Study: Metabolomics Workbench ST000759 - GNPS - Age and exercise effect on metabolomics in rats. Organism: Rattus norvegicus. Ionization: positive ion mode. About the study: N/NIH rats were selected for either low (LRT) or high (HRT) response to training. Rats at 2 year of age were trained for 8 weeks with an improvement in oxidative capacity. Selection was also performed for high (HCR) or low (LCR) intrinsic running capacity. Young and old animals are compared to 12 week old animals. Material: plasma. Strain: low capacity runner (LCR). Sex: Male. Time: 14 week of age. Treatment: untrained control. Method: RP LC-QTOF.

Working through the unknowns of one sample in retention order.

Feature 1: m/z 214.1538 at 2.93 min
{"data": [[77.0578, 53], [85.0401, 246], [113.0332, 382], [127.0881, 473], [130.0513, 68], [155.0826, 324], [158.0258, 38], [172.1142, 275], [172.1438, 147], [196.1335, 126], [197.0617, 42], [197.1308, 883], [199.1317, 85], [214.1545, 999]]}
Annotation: Ion formula probably C10H20N3O2+. The call may need more than this one scan.

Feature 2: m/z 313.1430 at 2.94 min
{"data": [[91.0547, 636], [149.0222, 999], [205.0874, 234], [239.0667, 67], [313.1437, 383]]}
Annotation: Ion formula probably C19H21O4+. This ion alone may not settle the call.

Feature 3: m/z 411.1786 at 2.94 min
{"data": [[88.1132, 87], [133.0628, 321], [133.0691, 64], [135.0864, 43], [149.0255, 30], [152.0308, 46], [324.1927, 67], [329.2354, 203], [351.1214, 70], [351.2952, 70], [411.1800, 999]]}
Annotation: Ion formula probably C22H28NaO6+. A better scan would help confirm this.

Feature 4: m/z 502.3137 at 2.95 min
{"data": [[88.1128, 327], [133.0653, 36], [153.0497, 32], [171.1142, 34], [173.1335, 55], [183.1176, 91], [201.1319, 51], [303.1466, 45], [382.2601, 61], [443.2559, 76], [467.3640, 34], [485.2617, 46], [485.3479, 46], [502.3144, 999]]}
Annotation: Low-mass fragments fit 173.1335 C13H17+, 88.1128 C5H14N+. No confident formula. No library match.

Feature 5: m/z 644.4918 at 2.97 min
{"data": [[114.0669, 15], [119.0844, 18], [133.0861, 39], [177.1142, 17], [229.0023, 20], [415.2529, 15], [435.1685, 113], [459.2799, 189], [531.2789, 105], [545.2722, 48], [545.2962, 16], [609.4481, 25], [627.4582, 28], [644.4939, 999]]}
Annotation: Ion formula probably C32H70NO11+.

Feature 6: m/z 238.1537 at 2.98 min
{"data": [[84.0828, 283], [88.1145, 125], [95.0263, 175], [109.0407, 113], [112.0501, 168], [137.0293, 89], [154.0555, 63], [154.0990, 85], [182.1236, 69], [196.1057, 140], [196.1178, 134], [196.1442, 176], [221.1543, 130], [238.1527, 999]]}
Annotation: Losses from the precursor: C2H2O to 196.1442. Low-mass fragments fit 112.0501 C4H6N3O+. No confident formula. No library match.

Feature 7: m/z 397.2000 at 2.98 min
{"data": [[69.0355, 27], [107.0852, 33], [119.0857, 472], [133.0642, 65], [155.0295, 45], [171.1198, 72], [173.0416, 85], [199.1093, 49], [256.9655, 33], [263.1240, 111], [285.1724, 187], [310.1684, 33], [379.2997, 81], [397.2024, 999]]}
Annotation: Composition C24H29O5+; not identified further. A better scan would help confirm this.

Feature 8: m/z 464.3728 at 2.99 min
{"data": [[74.0976, 679, "C4H12N+"], [88.1118, 47, "C5H14N+"], [171.1369, 75], [207.0341, 28], [223.0660, 51], [405.2280, 151], [429.0816, 40], [447.0921, 31], [447.1213, 92], [464.3732, 999, "precursor"]]}
Annotation: Composition C28H50NO4+; not identified further. A better scan would help confirm this.

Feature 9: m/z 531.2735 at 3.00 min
{"data": [[119.0861, 599, "C9H11+"], [133.0649, 122, "C9H9O+"], [235.1493, 35, "C18H19+"], [263.1281, 105, "C15H19O4+"], [307.1182, 57, "C16H19O6+"], [397.2016, 132, "C24H29O5+"], [411.1809, 90, "C24H27O6+"], [531.2742, 999, "precursor"]]}
Annotation: Ion formula probably C33H39O6+. This ion alone may not settle the call.

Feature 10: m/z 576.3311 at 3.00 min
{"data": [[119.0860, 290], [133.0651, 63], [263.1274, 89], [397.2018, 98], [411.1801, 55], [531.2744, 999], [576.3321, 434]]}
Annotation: Losses from the precursor: C2H7N to 531.2744. Low-mass fragments fit 119.0860 C9H11+. Candidate ion formulas, none certain: C35H46NO6+ (97% of fragment height); C28H51NO9P+ (100% of fragment height). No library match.

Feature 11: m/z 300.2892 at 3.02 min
{"data": [[83.0876, 63], [95.0879, 72], [121.1011, 67, "C9H13+"], [135.1159, 139], [149.1328, 68, "C11H17+"], [163.1459, 89], [167.1423, 76], [195.1754, 69], [205.1916, 62], [247.2416, 308, "C18H31+"], [265.2536, 545, "C18H33O+"], [283.1769, 120], [283.2619, 999, "C18H35O2+"], [300.2897, 208, "precursor"]]}
Annotation: Ion formula probably C18H38NO2+. This ion alone may not settle the call.

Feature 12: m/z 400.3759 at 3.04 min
{"data": [[88.1131, 192, "C5H14N+"], [311.2942, 853, "C20H39O2+"], [400.3778, 999, "precursor"]]}
Annotation: Ion formula probably C24H50NO3+.
Ranked candidates for C24H50NO3 [M]+: 2-hydroxyethyl-dimethyl-(2-octadecanoyloxyethyl)azanium, CCCCCCCCCCCCCCCCCC(=O)OCC[N+](C)(C)CCO, p=0.14 | other, p=0.86

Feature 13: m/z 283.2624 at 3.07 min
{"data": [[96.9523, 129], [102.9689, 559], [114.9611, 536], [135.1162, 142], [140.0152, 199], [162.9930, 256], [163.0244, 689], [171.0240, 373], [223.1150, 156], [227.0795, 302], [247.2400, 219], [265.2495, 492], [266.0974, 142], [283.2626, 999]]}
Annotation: Ion formula probably C18H35O2+.

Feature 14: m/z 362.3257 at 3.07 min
{"data": [[57.0730, 43], [95.0865, 40, "C7H11+"], [253.2529, 256, "C17H33O+"], [271.2644, 60, "C17H35O2+"], [327.2899, 999, "C20H39O3+"], [345.3000, 569, "C20H41O4+"], [362.3265, 172, "precursor"]]}
Annotation: Likely the lipid MG 17:0 (C20H40O4, [M+NH4]+).

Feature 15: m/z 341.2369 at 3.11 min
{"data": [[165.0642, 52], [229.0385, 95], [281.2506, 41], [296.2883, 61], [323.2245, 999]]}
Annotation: Reads as calcium adduct ion (CaC18H37O3+).

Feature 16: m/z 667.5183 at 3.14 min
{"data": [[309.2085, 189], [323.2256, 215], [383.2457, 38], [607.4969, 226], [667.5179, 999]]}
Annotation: Losses from the precursor: C2H4O2 to 607.4969. Candidate ion formulas, none certain: C38H72N2O5P+ (91% of fragment height); C36H75O8S+ (91% of fragment height). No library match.

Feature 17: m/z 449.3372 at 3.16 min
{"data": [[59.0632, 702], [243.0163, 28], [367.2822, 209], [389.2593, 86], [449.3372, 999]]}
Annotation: Composition C26H45N2O4+; not identified further. This ion alone may not settle the call.

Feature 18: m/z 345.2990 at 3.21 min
{"data": [[57.0730, 59], [71.0878, 45], [95.0865, 46, "C7H11+"], [181.0146, 42], [253.2528, 238, "C17H33O+"], [271.2642, 65, "C17H35O2+"], [327.2901, 999, "C20H39O3+"], [328.0104, 48], [328.0826, 230], [345.2999, 345, "precursor"]]}
Annotation: Tentatively the lipid MG 17:0 (C20H40O4, [M+H]+). A better scan would help confirm this.

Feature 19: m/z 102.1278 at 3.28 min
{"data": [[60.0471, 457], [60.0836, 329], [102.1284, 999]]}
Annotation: Ion formula probably C6H16N+.

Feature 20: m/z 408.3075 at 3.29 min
{"data": [[149.0234, 999, "C8H5O3+"], [167.0330, 157, "C8H7O4+"], [221.1748, 50, "C11H25O4+"], [250.1768, 56], [261.1487, 42], [279.1590, 116, "C16H23O4+"], [391.2852, 606, "C24H39O4+"], [408.3098, 65, "precursor"]]}
Annotation: C24H42NO4+; most likely C24H38O4 as [M+NH4]+. No structure assigned. Class: Benzene and substituted derivatives.
Ranked candidates for C24H38O4 [M+NH4]+: Bis(2-ethylhexyl) terephthalate, CCCCC(CC)COC(=O)c1ccc(C(=O)OCC(CC)CCCC)cc1, p=0.30 | bis(2-ethylhexyl) benzene-1,3-dicarboxylate, CCCCC(CC)COC(=O)c1cccc(C(=O)OCC(CC)CCCC)c1, p=0.09 | dioctyl benzene-1,4-dicarboxylate, CCCCCCCCOC(=O)c1ccc(C(=O)OCCCCCCCC)cc1, p=0.06 | bis(6-methylheptyl) benzene-1,3-dicarboxylate, CC(C)CCCCCOC(=O)c1cccc(C(=O)OCCCCCC(C)C)c1, p=0.04 | dioctyl benzene-1,3-dicarboxylate, CCCCCCCCOC(=O)c1cccc(C(=O)OCCCCCCCC)c1, p=0.04 | other, p=0.47

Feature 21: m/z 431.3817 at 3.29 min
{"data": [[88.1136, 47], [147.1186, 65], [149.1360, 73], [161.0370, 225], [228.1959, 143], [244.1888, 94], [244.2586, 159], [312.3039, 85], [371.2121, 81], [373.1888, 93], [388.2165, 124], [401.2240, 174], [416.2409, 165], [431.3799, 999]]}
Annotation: No confident formula. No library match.

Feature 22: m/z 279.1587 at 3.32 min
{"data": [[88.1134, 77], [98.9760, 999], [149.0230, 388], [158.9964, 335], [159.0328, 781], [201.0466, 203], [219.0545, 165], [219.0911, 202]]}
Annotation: Ion formula probably C16H23O4+. Possibly formed in the source. Some main peaks are unassigned, so the spectrum may be mixed.

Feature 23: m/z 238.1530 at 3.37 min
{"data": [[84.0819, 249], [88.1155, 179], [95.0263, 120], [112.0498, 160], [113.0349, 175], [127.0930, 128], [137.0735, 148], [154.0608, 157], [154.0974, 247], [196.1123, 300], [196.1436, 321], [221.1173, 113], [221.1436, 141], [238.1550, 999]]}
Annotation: Losses from the precursor: C2H2O to 196.1436. Low-mass fragments fit 154.0974 C7H12N3O+, 154.0608 C6H8N3O2+, 112.0498 C4H6N3O+, 84.0819 C5H10N+. No confident formula. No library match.

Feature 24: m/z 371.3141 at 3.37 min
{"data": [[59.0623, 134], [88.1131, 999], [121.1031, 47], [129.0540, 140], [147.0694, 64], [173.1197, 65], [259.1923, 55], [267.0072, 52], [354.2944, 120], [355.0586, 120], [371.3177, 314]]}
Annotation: Ion formula probably C22H43O4+. The call may need more than this one scan. Some main peaks are unassigned, so the spectrum may be mixed.

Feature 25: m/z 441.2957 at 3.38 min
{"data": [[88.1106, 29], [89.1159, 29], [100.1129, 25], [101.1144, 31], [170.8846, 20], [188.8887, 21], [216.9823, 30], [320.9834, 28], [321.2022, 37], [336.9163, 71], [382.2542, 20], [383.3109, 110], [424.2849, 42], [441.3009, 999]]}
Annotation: Low-mass fragments fit 100.1129 C6H14N+. No confident formula. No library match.

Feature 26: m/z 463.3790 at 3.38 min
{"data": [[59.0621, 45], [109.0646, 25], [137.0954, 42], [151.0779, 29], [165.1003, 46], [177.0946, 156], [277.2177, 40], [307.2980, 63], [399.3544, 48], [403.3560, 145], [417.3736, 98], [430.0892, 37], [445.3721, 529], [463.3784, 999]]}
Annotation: Composition C29H51O4+; not identified further. A better scan would help confirm this.

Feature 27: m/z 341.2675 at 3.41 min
{"data": [[57.0715, 52], [71.0868, 85], [88.1126, 49], [99.0083, 975, "C4H3O3+"], [117.0186, 999, "C4H5O4+"], [152.0628, 45], [229.0395, 58], [229.1438, 316, "C12H21O4+"], [323.2291, 53], [341.2679, 601, "precursor"]]}
Annotation: [M+H]+ of C20H36O4, probably Bis(2-ethylhexyl), CCCCC(CC)COC(=O)C=CC(=O)OCC(CC)CCCC.
Ranked candidates for C20H36O4 [M+H]+: Bis(2-ethylhexyl), CCCCC(CC)COC(=O)C=CC(=O)OCC(CC)CCCC, p=0.79 | other, p=0.21

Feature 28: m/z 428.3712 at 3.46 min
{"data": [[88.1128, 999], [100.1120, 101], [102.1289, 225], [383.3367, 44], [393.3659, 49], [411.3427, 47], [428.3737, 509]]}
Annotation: Candidate ion formulas, none certain: C25H50NO4+ (46% of fragment height). If C25H50NO4+: peaks explained: 102.1289 C6H16N+, 100.1120 C6H14N+, 88.1128 C5H14N+. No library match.

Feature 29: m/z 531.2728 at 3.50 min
{"data": [[119.0854, 360, "C9H11+"], [133.0648, 101, "C9H9O+"], [235.1482, 29, "C18H19+"], [243.1007, 30, "C15H15O3+"], [263.1283, 28, "C15H19O4+"], [307.1172, 41, "C16H19O6+"], [397.2009, 90, "C24H29O5+"], [411.1817, 58, "C24H27O6+"], [531.2735, 999, "precursor"]]}
Annotation: Ion formula probably C33H39O6+. This ion alone may not settle the call.
